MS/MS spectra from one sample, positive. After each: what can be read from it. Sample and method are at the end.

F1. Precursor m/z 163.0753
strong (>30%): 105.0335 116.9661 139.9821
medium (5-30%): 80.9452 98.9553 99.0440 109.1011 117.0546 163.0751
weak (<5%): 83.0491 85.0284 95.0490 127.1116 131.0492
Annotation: The ion is C10H11O2+. Much of the strong signal is not assigned to this ion. Observed at 6.0 min.

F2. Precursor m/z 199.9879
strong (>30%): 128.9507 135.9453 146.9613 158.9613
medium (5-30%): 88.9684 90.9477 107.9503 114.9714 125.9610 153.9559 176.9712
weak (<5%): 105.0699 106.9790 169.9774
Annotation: Likely inorganic or metal-containing ion. Observed at 6.1 min.

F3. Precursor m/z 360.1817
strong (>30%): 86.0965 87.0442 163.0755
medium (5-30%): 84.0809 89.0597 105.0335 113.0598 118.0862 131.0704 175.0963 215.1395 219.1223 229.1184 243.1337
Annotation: The ion is C20H26NO5+. Class: Benzene and substituted derivatives. A better scan would help confirm this. Observed at 5.9 min.
Peaks:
  87.0442 C4H7O2+
  105.0335 C7H5O+
  113.0598 C6H9O2+
  131.0704 C6H11O3+
  163.0755 C10H11O2+
  175.0963 C8H15O4+
  219.1223 C10H19O5+

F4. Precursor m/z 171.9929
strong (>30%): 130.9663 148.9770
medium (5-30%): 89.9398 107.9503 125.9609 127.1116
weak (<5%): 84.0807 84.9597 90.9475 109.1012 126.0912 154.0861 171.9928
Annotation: Likely inorganic or metal-containing ion. Observed at 6.0 min.

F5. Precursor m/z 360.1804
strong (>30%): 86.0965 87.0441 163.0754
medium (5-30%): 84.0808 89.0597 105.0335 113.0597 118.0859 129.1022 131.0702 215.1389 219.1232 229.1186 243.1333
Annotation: Ion formula probably C20H26NO5+. A better scan would help confirm this. Observed at 6.1 min.
Possible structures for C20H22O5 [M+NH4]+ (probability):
  0.30 Di(propylene glycol) dibenzoate, CC(COCC(C)OC(=O)c1ccccc1)OC(=O)c1ccccc1
  0.04 3-(2-benzoyloxypropoxy)propyl benzoate, CC(COCCCOC(=O)c1ccccc1)OC(=O)c1ccccc1
  0.04 2-(2-benzoyloxypropoxy)propyl benzoate, CC(COC(=O)c1ccccc1)OCC(C)OC(=O)c1ccccc1
  0.62 other
Peaks:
  84.0808 C5H10N+
  86.0965 C5H12N+
  87.0441 C4H7O2+
  105.0335 C7H5O+
  113.0597 C6H9O2+
  118.0859 C5H12NO2+
  131.0702 C6H11O3+
  163.0754 C10H11O2+
  219.1232 C10H19O5+

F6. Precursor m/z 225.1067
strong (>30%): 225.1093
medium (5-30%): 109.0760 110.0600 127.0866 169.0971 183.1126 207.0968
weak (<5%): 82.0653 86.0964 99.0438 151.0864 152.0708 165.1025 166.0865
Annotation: Precursor loses H2O to 207.0968. Fragments with one fitting formula: 165.1025 C9H13N2O+, 109.0760 C6H9N2+, 86.0964 C5H12N+, 82.0653 C5H8N+. Often a marker: 86.0964 (leucine or isoleucine immonium); isomers are possible. Observed at 6.0 min.

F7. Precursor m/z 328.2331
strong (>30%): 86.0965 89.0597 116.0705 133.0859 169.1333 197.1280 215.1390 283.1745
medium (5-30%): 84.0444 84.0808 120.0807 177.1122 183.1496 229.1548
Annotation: Ion formula probably C14H34NO7+. Class: Organooxygen compounds. A better scan would help confirm this. Observed at 6.0 min.
Peaks:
  89.0597 C4H9O2+
  133.0859 C6H13O3+
  177.1122 C8H17O4+
  283.1745 C12H27O7+ loss of C2H7N

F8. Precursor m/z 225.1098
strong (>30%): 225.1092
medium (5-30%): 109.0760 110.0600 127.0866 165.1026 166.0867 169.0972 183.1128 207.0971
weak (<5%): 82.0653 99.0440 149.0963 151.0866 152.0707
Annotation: Ion formula probably C10H18NaO4+. The call may need more than this one scan. Observed at 6.0 min.

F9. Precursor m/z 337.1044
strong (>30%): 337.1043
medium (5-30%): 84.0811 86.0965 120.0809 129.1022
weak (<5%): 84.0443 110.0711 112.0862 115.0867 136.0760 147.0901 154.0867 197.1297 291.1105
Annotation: Fragments with one fitting formula: 154.0867 C8H12NO2+, 136.0760 C8H10NO+, 120.0809 C8H10N+, 115.0867 C5H11N2O+, 112.0862 C5H10N3+, 110.0711 C5H8N3+, 86.0965 C5H12N+, 84.0811 C5H10N+, 84.0443 C4H6NO+. Often a marker: 120.0809 (phenylalanine immonium), 86.0965 (leucine or isoleucine immonium), 84.0811 (lysine or pipecolate immonium); isomers are possible. Ranked ion formulas (unconfirmed): C16H13N6O3+ (score 0.35, explains 88%). Observed at 6.1 min.

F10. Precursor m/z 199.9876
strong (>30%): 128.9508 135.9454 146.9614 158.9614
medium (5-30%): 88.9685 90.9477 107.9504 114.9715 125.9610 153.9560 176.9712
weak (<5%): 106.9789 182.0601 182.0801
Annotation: Likely inorganic or metal-containing ion. Observed at 6.0 min.

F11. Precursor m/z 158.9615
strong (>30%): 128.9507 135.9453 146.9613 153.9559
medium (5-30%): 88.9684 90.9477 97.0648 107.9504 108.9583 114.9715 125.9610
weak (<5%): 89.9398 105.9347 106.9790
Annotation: Likely inorganic or metal-containing ion. Observed at 5.9 min.

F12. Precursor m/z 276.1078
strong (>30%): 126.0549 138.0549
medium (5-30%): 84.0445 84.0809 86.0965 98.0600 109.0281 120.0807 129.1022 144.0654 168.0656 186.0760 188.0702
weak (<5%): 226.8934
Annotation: Likely N-Acetylmuramic Acid, CC(=O)NC1C(O)OC(CO)C(O)C1OC(C)C(=O)O (C11H19NO8, [M+H-H2O]+). Observed at 5.9 min.
Possible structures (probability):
  0.75 N-Acetylmuramic Acid, CC(=O)NC1C(O)OC(CO)C(O)C1OC(C)C(=O)O as [M+H-H2O]+
  0.13 CC(O)=NC1C2OCC(O2)C(O)C1OC(C)C(=O)O as [M+H]+
  0.12 other
Peaks:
  84.0445 C4H6NO+
  84.0809 C5H10N+
  86.0965 C5H12N+
  98.0600 C5H8NO+
  109.0281 C6H5O2+
  120.0807 C8H10N+
  126.0549 C6H8NO2+
  138.0549 C7H8NO2+
  144.0654 C6H10NO3+
  168.0656 C8H10NO3+
  186.0760 C8H12NO4+ loss of C3H6O3

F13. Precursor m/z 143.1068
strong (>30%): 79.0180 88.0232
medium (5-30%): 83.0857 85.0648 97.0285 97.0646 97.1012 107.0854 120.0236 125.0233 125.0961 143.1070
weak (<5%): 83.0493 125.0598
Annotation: The ion is C8H15O2+. A better scan would help confirm this. Much of the strong signal is not assigned to this ion. Observed at 6.1 min.

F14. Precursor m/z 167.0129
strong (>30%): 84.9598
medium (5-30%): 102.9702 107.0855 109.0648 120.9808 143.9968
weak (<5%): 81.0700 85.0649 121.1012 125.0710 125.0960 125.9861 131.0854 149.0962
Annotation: Reads as calcium adduct ion (CaC5H7N2O2+). Observed at 6.0 min.

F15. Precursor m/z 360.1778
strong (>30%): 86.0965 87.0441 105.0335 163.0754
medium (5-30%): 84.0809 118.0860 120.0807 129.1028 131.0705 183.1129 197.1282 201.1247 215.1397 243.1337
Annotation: Fragments with one fitting formula: 131.0705 C6H11O3+, 129.1028 C6H13N2O+, 120.0807 C8H10N+, 118.0860 C5H12NO2+, 87.0441 C4H7O2+, 86.0965 C5H12N+, 84.0809 C5H10N+. Often a marker: 86.0965 (leucine or isoleucine immonium), 84.0809 (lysine or pipecolate immonium); isomers are possible. Observed at 6.1 min.

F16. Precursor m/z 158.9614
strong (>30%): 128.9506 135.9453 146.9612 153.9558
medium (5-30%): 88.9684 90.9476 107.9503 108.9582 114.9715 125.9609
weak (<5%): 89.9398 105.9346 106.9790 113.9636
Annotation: Likely inorganic or metal-containing ion. Observed at 6.1 min.

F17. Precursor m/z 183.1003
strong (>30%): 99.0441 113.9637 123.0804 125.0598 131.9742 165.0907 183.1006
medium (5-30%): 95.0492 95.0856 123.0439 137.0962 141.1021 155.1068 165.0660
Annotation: Precursor loses H2O to 165.0907, C2H4O2 to 123.0804. Fragments with one fitting formula: 155.1068 C9H15O2+, 137.0962 C9H13O+, 125.0598 C7H9O2+, 95.0856 C7H11+. Observed at 5.9 min.

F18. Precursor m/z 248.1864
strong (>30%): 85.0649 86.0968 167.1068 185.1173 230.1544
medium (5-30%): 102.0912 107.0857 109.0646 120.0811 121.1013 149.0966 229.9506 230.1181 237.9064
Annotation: Fragments with one fitting formula: 86.0968 C5H12N+, 85.0649 C5H9O+. Often a marker: 86.0968 (leucine or isoleucine immonium); isomers are possible. Observed at 5.9 min.

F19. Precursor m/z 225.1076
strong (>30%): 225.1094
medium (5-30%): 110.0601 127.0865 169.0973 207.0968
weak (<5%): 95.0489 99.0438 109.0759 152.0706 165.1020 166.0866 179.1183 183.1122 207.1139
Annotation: Precursor loses H2O to 207.0968. Observed at 5.9 min.

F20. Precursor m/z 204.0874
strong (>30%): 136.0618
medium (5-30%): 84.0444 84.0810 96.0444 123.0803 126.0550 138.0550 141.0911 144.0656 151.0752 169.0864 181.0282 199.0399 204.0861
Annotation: The ion is C8H14NO5+. Observed at 5.9 min.

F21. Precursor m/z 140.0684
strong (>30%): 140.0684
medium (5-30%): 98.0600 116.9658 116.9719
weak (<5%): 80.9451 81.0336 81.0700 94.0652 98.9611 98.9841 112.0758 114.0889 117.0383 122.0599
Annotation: Likely inorganic or metal-containing ion. A better scan would help confirm this. Observed at 6.1 min.

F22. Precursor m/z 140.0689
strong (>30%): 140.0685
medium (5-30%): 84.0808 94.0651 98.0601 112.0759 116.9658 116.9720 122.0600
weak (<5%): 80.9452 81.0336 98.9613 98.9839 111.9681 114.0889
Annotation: Likely inorganic or metal-containing ion. A better scan would help confirm this. Observed at 5.9 min.

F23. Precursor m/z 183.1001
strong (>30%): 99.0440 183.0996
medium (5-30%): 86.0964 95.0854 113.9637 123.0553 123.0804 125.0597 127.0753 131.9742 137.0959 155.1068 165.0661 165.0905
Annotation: Precursor loses H2O to 165.0905. Fragments with one fitting formula: 155.1068 C9H15O2+, 95.0854 C7H11+. Observed at 6.0 min.

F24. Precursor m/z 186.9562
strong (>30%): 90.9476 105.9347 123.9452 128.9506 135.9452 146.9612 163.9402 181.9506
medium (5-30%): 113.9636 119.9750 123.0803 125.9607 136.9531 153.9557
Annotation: Likely inorganic or metal-containing ion. Observed at 6.1 min.

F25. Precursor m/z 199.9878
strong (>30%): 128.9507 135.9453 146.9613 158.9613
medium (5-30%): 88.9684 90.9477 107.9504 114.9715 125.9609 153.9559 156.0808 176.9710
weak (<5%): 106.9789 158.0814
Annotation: Likely inorganic or metal-containing ion. Observed at 5.9 min.

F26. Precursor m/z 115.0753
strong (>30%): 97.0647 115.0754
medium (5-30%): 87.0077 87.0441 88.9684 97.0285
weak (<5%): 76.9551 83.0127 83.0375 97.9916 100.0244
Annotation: Ion C6H11O2+, likely [M+H]+ of C6H10O2; structure open. A better scan would help confirm this. Observed at 6.1 min.
Possible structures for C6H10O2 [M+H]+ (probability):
  0.15 Caprolactone, O=C1CCCCCO1
  0.06 3-hexenoic acid, CCC=CCC(=O)O
  0.04 Cyclopentanecarboxylic acid, O=C(O)C1CCCC1
  0.03 5-Hexanolide, CC1CCCC(=O)O1
  0.72 other
Peaks:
  87.0441 C4H7O2+ loss of C2H4
  97.0647 C6H9O+ loss of H2O
  115.0754 C6H11O2+ precursor

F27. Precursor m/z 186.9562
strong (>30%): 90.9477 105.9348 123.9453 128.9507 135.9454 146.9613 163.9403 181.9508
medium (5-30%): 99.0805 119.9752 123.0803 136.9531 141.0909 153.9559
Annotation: Likely inorganic or metal-containing ion. Observed at 5.9 min.

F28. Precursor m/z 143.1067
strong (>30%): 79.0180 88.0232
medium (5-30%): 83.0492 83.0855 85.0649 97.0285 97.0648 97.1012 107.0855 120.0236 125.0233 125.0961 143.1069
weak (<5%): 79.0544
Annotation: Ion C8H15O2+, likely [M+H]+ of C8H14O2; structure open. Much of the strong signal is not assigned to this ion. Observed at 6.0 min.

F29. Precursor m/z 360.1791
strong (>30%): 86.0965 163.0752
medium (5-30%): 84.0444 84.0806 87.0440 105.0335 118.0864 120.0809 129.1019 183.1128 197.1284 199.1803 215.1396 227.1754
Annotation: The ion is C20H26NO5+. A better scan would help confirm this. Observed at 5.9 min.
Peaks:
  87.0440 C4H7O2+
  105.0335 C7H5O+
  163.0752 C10H11O2+
